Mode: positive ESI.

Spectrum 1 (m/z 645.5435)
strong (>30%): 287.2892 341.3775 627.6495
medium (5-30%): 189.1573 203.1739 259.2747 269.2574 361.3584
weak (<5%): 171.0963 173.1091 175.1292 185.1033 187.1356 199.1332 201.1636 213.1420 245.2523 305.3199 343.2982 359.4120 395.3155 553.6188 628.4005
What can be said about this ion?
The ion is C41H73O5+. This scan alone may not settle the call. Much of the strong signal is not assigned to this ion. Retention 61.9 min.

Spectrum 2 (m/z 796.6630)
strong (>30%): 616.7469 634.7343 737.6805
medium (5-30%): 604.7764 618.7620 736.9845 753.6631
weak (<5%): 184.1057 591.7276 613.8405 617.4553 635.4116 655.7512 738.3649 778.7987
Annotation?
The ion is C47H90NO8+. This scan alone may not settle the call. Much of the strong signal is not assigned to this ion. Retention 61.8 min.

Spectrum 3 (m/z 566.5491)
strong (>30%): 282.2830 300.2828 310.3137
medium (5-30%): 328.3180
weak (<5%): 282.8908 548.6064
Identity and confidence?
Ion formula probably C36H72NO3+. This scan alone may not settle the call. Much of the strong signal is not assigned to this ion. Retention 61.7 min.

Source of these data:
Sample origin: Homo sapiens
Instrument: LTQ Orbitrap Velos
Method: lipidomics, positive mode
Time: 0 hours
Material: Calu-3 2B4 cells
Treatment: mock infection
Data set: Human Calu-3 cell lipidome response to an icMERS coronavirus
